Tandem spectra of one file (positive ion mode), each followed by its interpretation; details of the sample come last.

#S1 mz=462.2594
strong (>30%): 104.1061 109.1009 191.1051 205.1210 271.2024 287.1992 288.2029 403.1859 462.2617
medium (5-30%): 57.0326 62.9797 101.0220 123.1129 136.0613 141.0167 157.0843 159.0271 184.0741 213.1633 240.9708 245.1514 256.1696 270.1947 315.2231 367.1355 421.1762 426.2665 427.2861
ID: Tentatively the lipid LPC 12:0 (C20H42NO7P, [M+Na]+). RT 10.2 min.
Annotated peaks: 57.0326 = C3H5O+ | 101.0220 = C2H6NaO3+ | 104.1061 = C5H14NO+ | 109.1009 = C8H13+ | 136.0613 = C4H10NO4+ | 141.0167 = C4H6NaO4+ | 157.0843 = C6H14NaO3+ | 213.1633 = C16H21+ | 256.1696 = C17H22NO+ | 403.1859 = C17H33NaO7P+ | 462.2617 = precursor

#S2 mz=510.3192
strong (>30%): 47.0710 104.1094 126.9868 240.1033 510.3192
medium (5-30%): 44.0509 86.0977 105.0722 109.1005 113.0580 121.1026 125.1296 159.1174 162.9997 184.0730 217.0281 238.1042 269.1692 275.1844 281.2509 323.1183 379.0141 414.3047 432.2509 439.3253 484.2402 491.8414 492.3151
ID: Ion formula probably C24H49NO8P+. RT 10.2 min.

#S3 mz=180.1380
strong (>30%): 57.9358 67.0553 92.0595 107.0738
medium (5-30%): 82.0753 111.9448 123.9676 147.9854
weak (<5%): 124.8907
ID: Ion formula probably C11H18NO+. RT 10.2 min.

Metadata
Sample origin: Homo sapiens
MS platform: 6545 Q-TOF LC/MS
Dose: 5 uL injection
Method: reversed-phase LC
Dataset: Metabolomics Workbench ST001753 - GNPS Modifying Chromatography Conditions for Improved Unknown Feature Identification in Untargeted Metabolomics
